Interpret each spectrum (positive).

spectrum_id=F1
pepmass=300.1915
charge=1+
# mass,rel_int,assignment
54.0620,0.012,
56.9910,0.012,
59.9227,0.011,
60.9846,0.014,
68.9117,0.013,
70.0654,0.099,C4H8N+
72.0440,0.012,
72.0811,0.029,C4H10N+
84.0810,0.162,C5H10N+
86.0965,0.029,C5H12N+
110.0714,0.021,C5H8N3+ (loss of C9H18O4)
112.1119,0.032,C7H14N+ (loss of C7H12N2O4)
114.0660,0.092,C4H8N3O+ (loss of C10H18O3)
116.0709,0.023,
121.0647,0.059,C8H9O+ (loss of C6H17N3O3)
126.0916,0.028,C7H12NO+ (loss of C7H14N2O3)
128.1072,0.016,
129.1019,0.018,
131.8578,0.014,
150.0922,0.032,C9H12NO+ (loss of C5H14N2O3)
157.0970,0.032,C7H13N2O2+ (loss of C7H13NO2)
171.1124,0.031,C8H15N2O2+ (loss of C6H11NO2)
199.1073,0.031,C9H15N2O3+ (loss of C5H11NO)
213.1601,0.022,C11H21N2O2+ (loss of C3H5NO2)
230.1864,0.018,
237.1591,0.071,C13H21N2O2+ (loss of CH5NO2)
255.1704,0.454,C13H23N2O3+ (loss of CH3NO)
276.7239,0.016,
300.1913,1.000,C14H26N3O4+ (precursor)
Result: Tentative composition C14H26N3O4+. A better scan would help confirm this. tR 0.4 min.

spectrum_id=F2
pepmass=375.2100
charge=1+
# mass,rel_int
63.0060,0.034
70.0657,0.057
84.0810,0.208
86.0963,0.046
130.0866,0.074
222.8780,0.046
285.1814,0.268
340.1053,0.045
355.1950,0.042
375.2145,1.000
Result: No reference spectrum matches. No formula scored well. Low-mass fragments fit 130.0866 C6H12NO2+, 86.0963 C5H12N+, 84.0810 C5H10N+, 70.0657 C4H8N+. Possible markers: 86.0963 (leucine or isoleucine immonium), 84.0810 (lysine or pipecolate immonium), 70.0657 (proline immonium). tR 0.4 min.

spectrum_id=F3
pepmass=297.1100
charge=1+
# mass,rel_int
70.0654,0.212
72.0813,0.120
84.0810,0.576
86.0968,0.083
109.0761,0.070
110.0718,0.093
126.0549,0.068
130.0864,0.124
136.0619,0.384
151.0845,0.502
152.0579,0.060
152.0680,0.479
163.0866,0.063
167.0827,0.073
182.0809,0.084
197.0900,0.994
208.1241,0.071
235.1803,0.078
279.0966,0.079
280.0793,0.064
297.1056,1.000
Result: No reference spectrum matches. No formula scored well. Low-mass fragments fit 136.0619 C5H6N5+, 130.0864 C6H12NO2+, 126.0549 C6H8NO2+, 109.0761 C6H9N2+, 86.0968 C5H12N+, 84.0810 C5H10N+, 72.0813 C4H10N+, 70.0654 C4H8N+. Possible markers: 136.0619 (protonated adenine), 84.0810 (lysine or pipecolate immonium), 70.0654 (proline immonium). tR 0.4 min.

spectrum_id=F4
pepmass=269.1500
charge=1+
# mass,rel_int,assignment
55.0548,0.039,C4H7+
60.0448,0.036,C2H6NO+
69.0451,0.030,
70.0656,0.193,C4H8N+ (loss of C9H13NO4)
72.0813,0.044,C4H10N+ (loss of C9H11NO4)
84.0810,0.782,C5H10N+ (loss of C8H11NO4)
86.0962,0.032,C5H12N+ (loss of C8H9NO4)
87.0440,0.040,C4H7O2+ (loss of C9H14N2O2)
92.1157,0.038,
101.0596,0.041,C5H9O2+ (loss of C8H12N2O2)
110.0713,0.077,
114.1529,0.030,
123.9550,0.031,
130.0863,0.208,C6H12NO2+ (loss of C7H9NO2)
136.0619,0.161,
136.0759,0.131,C8H10NO+ (loss of C5H11NO3)
137.0655,0.076,
140.0708,0.440,C7H10NO2+ (loss of C6H11NO2)
151.0859,0.038,C8H11N2O+ (loss of C5H10O3)
152.0708,0.196,C8H10NO2+ (loss of C5H11NO2)
152.9836,0.035,
154.0478,0.030,
165.0551,0.063,C9H9O3+ (loss of C4H12N2O)
166.0137,0.033,
169.0972,0.134,C8H13N2O2+ (loss of C5H8O2)
169.1978,0.030,
182.0807,0.063,C9H12NO3+ (loss of C4H9NO)
208.0603,0.054,
211.1446,0.044,C11H19N2O2+ (loss of C2H2O2)
223.1090,0.045,
224.0556,0.075,
224.1283,0.049,C12H18NO3+ (loss of CH3NO)
226.0717,0.041,
251.1037,0.135,
251.1391,0.056,C13H19N2O3+ (loss of H2O)
269.1505,1.000,C13H21N2O4+ (precursor)
Result: Tentative composition C13H21N2O4+. This ion alone may not settle the call. tR 0.4 min.

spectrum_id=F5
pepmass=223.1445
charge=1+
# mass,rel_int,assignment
55.0548,0.480,C4H7+ (loss of C8H12N2O2)
59.0497,0.068,C3H7O+ (loss of C9H12N2O)
65.8814,0.035,
70.0655,0.057,C4H8N+ (loss of C8H11NO2)
72.0808,0.045,C4H10N+ (loss of C8H9NO2)
83.0493,0.198,C5H7O+ (loss of C7H12N2O)
84.0809,0.194,C5H10N+ (loss of C7H9NO2)
101.0599,0.987,C5H9O2+ (loss of C7H10N2)
107.0491,0.046,C7H7O+ (loss of C5H12N2O)
108.0448,0.077,C6H6NO+ (loss of C6H13NO)
123.0551,0.328,C6H7N2O+ (loss of C6H12O)
123.0918,0.866,C7H11N2+ (loss of C5H8O2)
134.0964,0.039,
135.0915,0.044,C8H11N2+ (loss of C4H8O2)
178.0497,0.043,
205.0971,0.250,
206.0436,0.042,
206.1182,0.160,C12H16NO2+ (loss of NH3)
223.1442,1.000,C12H19N2O2+ (precursor)
Result: Tentative composition C12H19N2O2+. A better scan would help confirm this. tR 0.4 min.

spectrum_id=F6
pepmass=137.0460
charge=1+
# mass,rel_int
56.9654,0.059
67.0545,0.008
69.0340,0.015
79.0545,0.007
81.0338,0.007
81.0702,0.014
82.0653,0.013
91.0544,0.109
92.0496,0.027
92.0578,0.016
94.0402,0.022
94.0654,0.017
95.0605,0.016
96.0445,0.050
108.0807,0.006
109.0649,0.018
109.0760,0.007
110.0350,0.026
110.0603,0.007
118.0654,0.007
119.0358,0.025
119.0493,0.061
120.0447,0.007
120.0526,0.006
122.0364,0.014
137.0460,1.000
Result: Composition C5H5N4O+; not identified further. tR 0.4 min.

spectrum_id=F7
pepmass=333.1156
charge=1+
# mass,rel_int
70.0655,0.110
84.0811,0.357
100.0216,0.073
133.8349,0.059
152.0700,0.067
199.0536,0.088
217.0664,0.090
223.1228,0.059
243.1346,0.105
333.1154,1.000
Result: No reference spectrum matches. No formula scored well. Low-mass fragments fit 84.0811 C5H10N+, 70.0655 C4H8N+. Possible markers: 84.0811 (lysine or pipecolate immonium), 70.0655 (proline immonium). tR 0.4 min.

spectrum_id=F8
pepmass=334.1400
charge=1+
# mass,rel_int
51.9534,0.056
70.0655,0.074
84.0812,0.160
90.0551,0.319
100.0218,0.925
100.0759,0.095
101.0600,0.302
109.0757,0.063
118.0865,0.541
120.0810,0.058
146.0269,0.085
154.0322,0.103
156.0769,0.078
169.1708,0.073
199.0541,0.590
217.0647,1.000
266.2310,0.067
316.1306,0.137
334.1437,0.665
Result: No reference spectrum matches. No formula scored well. Losses from the precursor: H2O to 316.1306. Low-mass fragments fit 156.0769 C6H10N3O2+, 120.0810 C8H10N+, 118.0865 C5H12NO2+, 109.0757 C6H9N2+, 101.0600 C5H9O2+, 100.0759 C5H10NO+, 90.0551 C3H8NO2+, 84.0812 C5H10N+, 70.0655 C4H8N+. Possible markers: 84.0812 (lysine or pipecolate immonium). tR 0.5 min.

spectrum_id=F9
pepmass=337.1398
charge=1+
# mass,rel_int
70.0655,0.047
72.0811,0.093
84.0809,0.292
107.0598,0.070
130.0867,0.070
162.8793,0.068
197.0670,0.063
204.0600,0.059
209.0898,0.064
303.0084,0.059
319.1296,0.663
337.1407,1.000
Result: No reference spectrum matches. Tentative formulas, best first: C16H21N2O6+ 0.82. The first would be C16H20N2O6 as [M+H]+. If C16H21N2O6+: peaks explained: 319.1296 C16H19N2O5+, 130.0867 C6H12NO2+, 107.0598 C6H7N2+, 84.0809 C5H10N+, 72.0811 C4H10N+, 70.0655 C4H8N+. Losses from the precursor: H2O to 319.1296. tR 0.5 min.

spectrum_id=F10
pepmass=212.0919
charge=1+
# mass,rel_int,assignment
55.0547,0.033,C4H7+ (loss of C6H7NO4)
70.0655,0.179,C4H8N+ (loss of C6H6O4)
84.0446,0.036,C4H6NO+ (loss of C6H8O3)
84.0810,0.061,C5H10N+ (loss of C5H4O4)
87.0443,0.422,C4H7O2+ (loss of C6H7NO2)
94.0653,0.026,C6H8N+ (loss of C4H6O4)
97.9730,0.026,
109.0760,0.044,
110.0600,0.058,C6H8NO+ (loss of C4H6O3)
112.0394,0.058,C5H6NO2+ (loss of C5H8O2)
124.0763,0.045,C7H10NO+ (loss of C3H4O3)
125.0714,0.059,
126.0551,0.435,C6H8NO2+ (loss of C4H6O2)
152.0711,0.121,C8H10NO2+ (loss of C2H4O2)
166.0508,0.035,C8H8NO3+ (loss of C2H6O)
166.0858,0.108,C9H12NO2+ (loss of CH2O2)
166.0980,0.109,
167.1170,0.036,
180.1760,0.029,
184.0427,0.066,
194.0800,0.202,
212.0907,1.000,C10H14NO4+ (precursor)
Result: C10H14NO4+; most likely C10H13NO4 as [M+H]+. No structure assigned. tR 0.5 min.

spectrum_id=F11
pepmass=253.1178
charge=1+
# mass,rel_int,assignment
55.0547,0.062,C4H7+ (loss of C8H10N2O4)
58.0655,0.039,C3H8N+ (loss of C9H9NO4)
70.0654,0.042,C4H8N+ (loss of C8H9NO4)
72.0811,0.304,C4H10N+ (loss of C8H7NO4)
84.0810,0.188,C5H10N+ (loss of C7H7NO4)
87.0443,0.048,C4H7O2+ (loss of C8H10N2O2)
110.0715,0.052,
118.0656,0.144,C8H8N+ (loss of C4H9NO4)
120.0812,0.082,C8H10N+ (loss of C4H7NO4)
123.0441,0.097,C7H7O2+ (loss of C5H10N2O2)
136.0761,0.065,C8H10NO+ (loss of C4H7NO3)
138.0190,0.079,C6H4NO3+ (loss of C6H13NO)
153.1010,0.185,
161.0714,0.192,C9H9N2O+ (loss of C3H8O3)
165.0549,0.090,C9H9O3+ (loss of C3H8N2O)
165.1001,0.093,
172.0394,0.079,C10H6NO2+ (loss of C2H11NO2)
182.0815,0.068,C9H12NO3+ (loss of C3H5NO)
207.0774,0.084,C10H11N2O3+ (loss of C2H6O)
235.1062,0.057,
236.0916,0.075,C12H14NO4+ (loss of NH3)
236.1284,0.302,
253.1180,1.000,C12H17N2O4+ (precursor)
Result: Tentative composition C12H17N2O4+. tR 0.5 min.
Possible structures for C12H16N2O4 [M+H]+ (probability): 0.08 CC(N)C(=O)NC(Cc1ccc(O)cc1)C(=O)O; 0.04 H-Beta-Ala-Tyr-OH, NCCC(=O)NC(Cc1ccc(O)cc1)C(=O)O; 0.88 other

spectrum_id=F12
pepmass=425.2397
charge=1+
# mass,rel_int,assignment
68.0421,0.016,
70.0656,0.034,C4H8N+
84.0810,0.144,C5H10N+
86.0966,0.019,C5H12N+
130.0863,0.022,C6H12NO2+
191.1179,0.092,C11H15N2O+
192.9914,0.020,
276.7907,0.020,
288.9157,0.020,
296.1594,0.027,C14H22N3O4+ (loss of C6H11NO2)
315.2511,0.022,
318.2177,0.085,C18H28N3O2+ (loss of C2H5NO4)
338.2064,0.025,C17H28N3O4+ (loss of C3H5NO2)
362.2081,0.246,C19H28N3O4+ (loss of CH5NO2)
380.2192,0.120,C19H30N3O5+ (loss of CH3NO)
383.2304,0.023,
413.1897,0.022,
425.2400,1.000,C20H33N4O6+ (precursor)
Result: C20H33N4O6+; most likely C20H32N4O6 as [M+H]+. No structure assigned. Likely class: Carboxylic acids and derivatives. tR 0.5 min.

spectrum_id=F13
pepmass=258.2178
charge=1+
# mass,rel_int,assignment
58.0657,0.021,
66.0407,0.017,
70.0654,0.026,
72.0812,0.028,
84.0811,0.032,
100.0759,0.457,C5H10NO+ (loss of C8H18N2O)
104.1072,0.038,
114.0914,0.136,C6H12NO+ (loss of C7H16N2O)
128.1072,1.000,C7H14NO+ (loss of C6H14N2O)
142.1228,0.074,C8H16NO+ (loss of C5H12N2O)
194.0818,0.021,
245.8467,0.022,
258.2177,0.892,C13H28N3O2+ (precursor)
Result: C13H28N3O2+; most likely C13H27N3O2 as [M+H]+. No structure assigned. tR 0.5 min.
Possible structures for C13H27N3O2 [M+H]+ (probability): 0.12 CCCC(=O)NCCCCNCCCNC(C)=O (in silico); 0.07 CCCC(=O)NCCCNCCCCNC(C)=O (in silico); 0.81 other

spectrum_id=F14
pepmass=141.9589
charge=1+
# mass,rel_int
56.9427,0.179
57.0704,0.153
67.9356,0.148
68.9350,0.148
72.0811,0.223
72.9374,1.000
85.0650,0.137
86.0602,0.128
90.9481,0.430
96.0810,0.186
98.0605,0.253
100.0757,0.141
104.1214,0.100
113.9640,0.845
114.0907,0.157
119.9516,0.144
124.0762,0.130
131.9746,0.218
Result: Probably not a sample metabolite as such: iron adduct ion, FeC3H4NO2+. tR 0.6 min.

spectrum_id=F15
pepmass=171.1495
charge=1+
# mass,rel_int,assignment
61.0108,0.054,
72.0448,0.628,C3H6NO+ (loss of C6H13N)
72.0808,0.068,C4H10N+ (loss of C5H9NO)
83.0857,0.081,C6H11+ (loss of C3H8N2O)
86.0968,0.136,C5H12N+ (loss of C4H7NO)
89.0712,0.859,C3H9N2O+ (loss of C6H10)
100.0760,0.083,C5H10NO+ (loss of C4H9N)
124.8340,0.062,
171.1496,1.000,C9H19N2O+ (precursor)
Result: C9H19N2O+; most likely C9H18N2O as [M+H]+. No structure assigned. tR 0.6 min.
Possible structures for C9H18N2O [M+H]+ (probability): 0.27 3-Cyclohexyl-1,1-dimethylurea, CN(C)C(=O)NC1CCCCC1; 0.73 other

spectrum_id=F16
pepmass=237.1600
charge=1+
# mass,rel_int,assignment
72.0812,0.721,C4H10N+ (loss of C9H11NO2)
75.8808,0.032,
84.0811,0.058,C5H10N+ (loss of C8H11NO2)
101.0598,0.040,C5H9O2+ (loss of C8H12N2)
107.0494,0.454,C7H7O+ (loss of C6H14N2O)
123.0552,0.037,
149.0601,0.198,C9H9O2+ (loss of C4H12N2)
178.0872,0.045,C10H12NO2+ (loss of C3H9N)
192.1020,0.049,C11H14NO2+ (loss of C2H7N)
220.1335,1.000,C13H18NO2+ (loss of NH3)
237.1596,0.549,C13H21N2O2+ (precursor)
Result: [M+H]+ of C13H20N2O2; best candidate, uncertain: N-(4-aminobutyl)-3-(4-hydroxyphenyl)propanimidic acid, NCCCCNC(=O)CCc1ccc(O)cc1. tR 0.6 min.
Possible structures for C13H20N2O2 [M+H]+ (probability): 0.63 N-(4-aminobutyl)-3-(4-hydroxyphenyl)propanimidic acid, NCCCCNC(=O)CCc1ccc(O)cc1; 0.04 N-(4-aminobutyl)-3-(2-hydroxyphenyl)propanamide, NCCCCNC(=O)CCc1ccccc1O; 0.33 other

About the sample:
Species: Mus musculus
Instrument: Q Exactive
Preparation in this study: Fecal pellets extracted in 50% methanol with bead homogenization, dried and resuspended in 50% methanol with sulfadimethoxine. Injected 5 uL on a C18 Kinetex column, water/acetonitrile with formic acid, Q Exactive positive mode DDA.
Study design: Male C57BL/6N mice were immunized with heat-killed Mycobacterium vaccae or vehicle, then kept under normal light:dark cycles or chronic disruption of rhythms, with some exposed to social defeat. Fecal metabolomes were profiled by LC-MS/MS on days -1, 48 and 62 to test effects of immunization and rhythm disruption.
Run details: latitude and longitude as deposited: 40.10 N, 107.25 W; time: day -1; treatment: heat-killed Mycobacterium vaccae immunization (vs vehicle); material: feces; strain: C57BL/6N; setting: chronic disruption of rhythms; social defeat: SHC; method: C18 reverse phase, positive mode, Q Exactive
Title: ONR Primary - Stool
